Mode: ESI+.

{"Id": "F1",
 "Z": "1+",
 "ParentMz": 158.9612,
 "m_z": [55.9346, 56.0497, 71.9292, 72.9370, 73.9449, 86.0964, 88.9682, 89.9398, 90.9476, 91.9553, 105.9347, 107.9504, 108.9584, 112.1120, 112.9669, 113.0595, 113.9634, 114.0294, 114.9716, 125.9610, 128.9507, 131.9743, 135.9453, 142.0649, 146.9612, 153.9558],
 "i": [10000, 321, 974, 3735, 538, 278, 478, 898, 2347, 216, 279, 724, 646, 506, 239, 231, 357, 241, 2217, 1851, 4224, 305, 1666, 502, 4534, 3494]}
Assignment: Reads as inorganic or metal-containing ion. Estimated probability 0.80. Elutes at 1.2 min.

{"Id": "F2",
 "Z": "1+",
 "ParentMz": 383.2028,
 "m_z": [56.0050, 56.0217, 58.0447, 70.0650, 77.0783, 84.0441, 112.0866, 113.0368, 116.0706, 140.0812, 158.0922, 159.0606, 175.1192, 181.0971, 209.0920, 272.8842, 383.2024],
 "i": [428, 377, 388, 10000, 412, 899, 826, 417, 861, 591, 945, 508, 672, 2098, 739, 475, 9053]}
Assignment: [M+H]+ of C16H26N6O5; a weak lead is PyroGlu-Pro-Arg, NC(N)=NCCCC(NC(=O)C1CCCN1C(=O)C1CCC(=O)N1)C(=O)O or something close to it. Estimated probability 0.57. Elutes at 1.1 min.
Annotated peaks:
383.2024 = C16H27N6O5+ precursor
209.0920 = C10H13N2O3+
181.0971 = C9H13N2O2+
175.1192 = C6H15N4O2+
158.0922 = C6H12N3O2+
140.0812 = C6H10N3O+
116.0706 = C5H10NO2+
112.0866 = C5H10N3+
84.0441 = C4H6NO+
70.0650 = C4H8N+
Candidates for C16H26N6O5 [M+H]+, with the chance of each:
PyroGlu-Pro-Arg, NC(N)=NCCCC(NC(=O)C1CCCN1C(=O)C1CCC(=O)N1)C(=O)O (57%)
other (43%)

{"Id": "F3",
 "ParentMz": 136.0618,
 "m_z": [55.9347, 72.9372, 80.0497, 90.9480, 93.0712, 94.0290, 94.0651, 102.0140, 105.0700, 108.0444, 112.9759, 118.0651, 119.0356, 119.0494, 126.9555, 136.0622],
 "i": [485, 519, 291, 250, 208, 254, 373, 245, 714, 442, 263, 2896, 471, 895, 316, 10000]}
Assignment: Ion formula probably C5H6N5+. Elutes at 1.2 min.

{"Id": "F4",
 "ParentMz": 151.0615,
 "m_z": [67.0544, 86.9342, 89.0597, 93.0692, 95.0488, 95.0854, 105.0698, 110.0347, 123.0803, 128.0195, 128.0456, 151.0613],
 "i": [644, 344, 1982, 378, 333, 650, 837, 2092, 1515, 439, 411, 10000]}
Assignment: Ion formula probably C6H7N4O+. Elutes at 1.2 min.

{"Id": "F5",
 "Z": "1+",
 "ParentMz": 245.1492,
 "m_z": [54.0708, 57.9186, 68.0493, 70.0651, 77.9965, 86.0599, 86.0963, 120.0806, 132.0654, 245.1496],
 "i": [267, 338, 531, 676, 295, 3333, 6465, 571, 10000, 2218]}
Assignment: [M+H]+ of C11H20N2O4; a weak lead is CC(C)CC(N)C(=O)N1CC(O)CC1C(=O)O or something close to it. Estimated probability 0.70. Elutes at 1.2 min.
Annotated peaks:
245.1496 = C11H21N2O4+ precursor
132.0654 = C5H10NO3+
120.0806 = C8H10N+
86.0963 = C5H12N+
86.0599 = C4H8NO+
70.0651 = C4H8N+
68.0493 = C4H6N+
Candidates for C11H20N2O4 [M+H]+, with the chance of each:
CC(C)CC(N)C(=O)N1CC(O)CC1C(=O)O (70%)
isoleucyl-hydroxyproline, CCC(C)C(N)C(=O)N1CC(O)CC1C(=O)O (13%)
other (17%)

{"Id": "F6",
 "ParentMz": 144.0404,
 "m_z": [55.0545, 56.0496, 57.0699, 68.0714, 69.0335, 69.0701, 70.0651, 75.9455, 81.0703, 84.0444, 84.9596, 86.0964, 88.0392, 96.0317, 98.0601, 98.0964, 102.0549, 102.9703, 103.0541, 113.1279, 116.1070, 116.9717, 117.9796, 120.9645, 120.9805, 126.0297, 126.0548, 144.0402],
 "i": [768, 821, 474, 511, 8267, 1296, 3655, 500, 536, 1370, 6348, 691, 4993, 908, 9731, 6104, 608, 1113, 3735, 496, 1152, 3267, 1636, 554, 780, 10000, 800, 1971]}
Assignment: Composition C4H6N3O3+; not identified further. May be an in-source fragment. Some main peaks are unassigned, so the spectrum may be mixed. Elutes at 1.3 min.

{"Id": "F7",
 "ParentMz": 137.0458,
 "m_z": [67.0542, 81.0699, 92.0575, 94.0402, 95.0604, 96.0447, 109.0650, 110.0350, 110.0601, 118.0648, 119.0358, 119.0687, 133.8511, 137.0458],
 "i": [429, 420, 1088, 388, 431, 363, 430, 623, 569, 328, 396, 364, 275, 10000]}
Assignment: Ion formula probably C5H5N4O+. Elutes at 1.3 min.

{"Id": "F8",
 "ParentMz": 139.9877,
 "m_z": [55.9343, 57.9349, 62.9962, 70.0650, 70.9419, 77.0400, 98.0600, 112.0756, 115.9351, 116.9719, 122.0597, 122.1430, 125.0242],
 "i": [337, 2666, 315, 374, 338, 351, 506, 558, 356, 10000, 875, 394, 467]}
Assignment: Reads as inorganic or metal-containing ion. This scan alone may not settle the call. Estimated probability 0.78. Elutes at 1.1 min.

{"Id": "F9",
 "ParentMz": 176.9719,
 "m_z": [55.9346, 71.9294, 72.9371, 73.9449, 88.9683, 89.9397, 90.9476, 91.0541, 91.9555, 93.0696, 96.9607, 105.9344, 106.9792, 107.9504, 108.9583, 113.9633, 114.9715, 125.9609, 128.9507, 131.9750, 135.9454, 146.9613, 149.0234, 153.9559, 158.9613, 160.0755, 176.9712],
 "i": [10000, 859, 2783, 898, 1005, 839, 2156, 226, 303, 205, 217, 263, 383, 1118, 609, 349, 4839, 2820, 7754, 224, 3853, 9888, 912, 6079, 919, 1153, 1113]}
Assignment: Reads as inorganic or metal-containing ion. Estimated probability 0.80. Elutes at 1.2 min.

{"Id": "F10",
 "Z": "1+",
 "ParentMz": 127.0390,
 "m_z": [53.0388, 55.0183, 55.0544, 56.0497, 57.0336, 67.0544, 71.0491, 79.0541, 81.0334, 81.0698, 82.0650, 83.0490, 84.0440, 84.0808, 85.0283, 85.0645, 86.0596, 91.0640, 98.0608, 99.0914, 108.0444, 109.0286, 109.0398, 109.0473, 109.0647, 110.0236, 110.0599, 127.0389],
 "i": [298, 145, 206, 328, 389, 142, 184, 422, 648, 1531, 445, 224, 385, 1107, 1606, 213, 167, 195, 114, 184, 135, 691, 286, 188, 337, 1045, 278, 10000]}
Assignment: Precursor loses H2O to 109.0286, C2H2O to 85.0283, CH2O2 to 81.0334, C2H2O3 to 53.0388. Fragments with one fitting formula: 109.0286 C6H5O2+, 85.0283 C4H5O2+, 83.0490 C5H7O+, 81.0334 C5H5O+, 79.0541 C6H7+, 71.0491 C4H7O+, 67.0544 C5H7+, 57.0336 C3H5O+, 55.0544 C4H7+, 55.0183 C3H3O+, 53.0388 C4H5+. No formula scored well. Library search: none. Elutes at 1.2 min.

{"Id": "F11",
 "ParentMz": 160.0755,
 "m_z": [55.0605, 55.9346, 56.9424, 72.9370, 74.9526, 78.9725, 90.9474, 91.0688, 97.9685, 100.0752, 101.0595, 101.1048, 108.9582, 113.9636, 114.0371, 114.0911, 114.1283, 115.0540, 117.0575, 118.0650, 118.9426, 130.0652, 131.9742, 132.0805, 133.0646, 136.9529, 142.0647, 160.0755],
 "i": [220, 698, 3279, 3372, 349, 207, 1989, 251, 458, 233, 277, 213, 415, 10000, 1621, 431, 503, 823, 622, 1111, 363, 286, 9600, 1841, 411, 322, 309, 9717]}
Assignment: Composition C10H10NO+; not identified further. This scan alone may not settle the call. Some main peaks are unassigned, so the spectrum may be mixed. Elutes at 1.2 min.

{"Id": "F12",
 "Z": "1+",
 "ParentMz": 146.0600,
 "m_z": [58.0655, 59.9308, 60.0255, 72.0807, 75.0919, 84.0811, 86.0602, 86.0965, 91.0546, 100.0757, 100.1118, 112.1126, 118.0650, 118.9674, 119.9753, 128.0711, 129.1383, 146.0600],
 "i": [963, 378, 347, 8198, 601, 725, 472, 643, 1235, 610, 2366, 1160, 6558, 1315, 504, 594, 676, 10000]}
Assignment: Ion formula probably C9H8NO+. May be an in-source fragment. Elutes at 1.3 min.

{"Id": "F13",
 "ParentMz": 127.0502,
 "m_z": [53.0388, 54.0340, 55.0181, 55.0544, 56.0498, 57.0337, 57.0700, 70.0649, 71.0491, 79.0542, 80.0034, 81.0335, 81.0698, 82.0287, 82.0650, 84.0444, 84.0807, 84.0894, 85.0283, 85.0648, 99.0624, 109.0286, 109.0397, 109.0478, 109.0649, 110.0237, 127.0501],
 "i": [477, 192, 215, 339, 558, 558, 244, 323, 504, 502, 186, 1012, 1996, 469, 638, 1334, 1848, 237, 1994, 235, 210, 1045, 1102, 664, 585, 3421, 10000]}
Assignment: Tentatively Thymine, Cc1cnc(O)nc1O (C5H6N2O2, [M+H]+). Estimated probability 0.69. Elutes at 1.3 min.
Annotated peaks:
127.0501 = C5H7N2O2+ precursor
110.0237 = C5H4NO2+ loss of NH3
109.0397 = C5H5N2O+ loss of H2O
85.0283 = C4H5O2+ loss of CH2N2
84.0444 = C4H6NO+ loss of HNCO
82.0287 = C4H4NO+ loss of CH3NO
71.0491 = C4H7O+ loss of CN2O
57.0337 = C3H5O+ loss of C2H2N2O
56.0498 = C3H6N+ loss of C2HNO2
55.0544 = C4H7+ loss of CN2O2
55.0181 = C3H3O+ loss of C2H4N2O
54.0340 = C3H4N+ loss of C2H3NO2
53.0388 = C4H5+ loss of CH2N2O2
Candidates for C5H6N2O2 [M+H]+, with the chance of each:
Thymine, Cc1cnc(O)nc1O (69%)
other (31%)

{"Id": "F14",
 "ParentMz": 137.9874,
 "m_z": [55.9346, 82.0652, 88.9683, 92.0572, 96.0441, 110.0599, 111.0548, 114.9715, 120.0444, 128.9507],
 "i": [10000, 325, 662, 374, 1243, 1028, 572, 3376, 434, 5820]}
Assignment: Reads as inorganic or metal-containing ion. Estimated probability 0.80. Elutes at 1.2 min.

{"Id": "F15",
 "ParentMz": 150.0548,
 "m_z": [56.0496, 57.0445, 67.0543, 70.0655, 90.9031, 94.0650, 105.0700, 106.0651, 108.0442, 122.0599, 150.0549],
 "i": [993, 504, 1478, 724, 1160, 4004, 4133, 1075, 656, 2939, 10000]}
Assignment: Composition C8H8NO2+; not identified further. Estimated probability 1.00. Elutes at 1.2 min.
Annotated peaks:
150.0549 = C8H8NO2+ precursor
122.0599 = C7H8NO+ loss of CO
108.0442 = C6H6NO+ loss of C2H2O
106.0651 = C7H8N+ loss of CO2
94.0650 = C6H8N+ loss of C2O2
67.0543 = C5H7+ loss of C3HNO2
Candidates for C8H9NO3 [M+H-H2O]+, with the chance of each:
Pyridoxal, Cc1ncc(CO)c(C=O)c1O (46%)
other (54%)

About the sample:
Organism: Mus musculus
Acquired on: Q Exactive
Preparation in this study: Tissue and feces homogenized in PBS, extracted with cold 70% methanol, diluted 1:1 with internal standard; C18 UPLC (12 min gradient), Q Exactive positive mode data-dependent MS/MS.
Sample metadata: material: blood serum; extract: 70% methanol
Study: BAAT knockout mouse metabolome
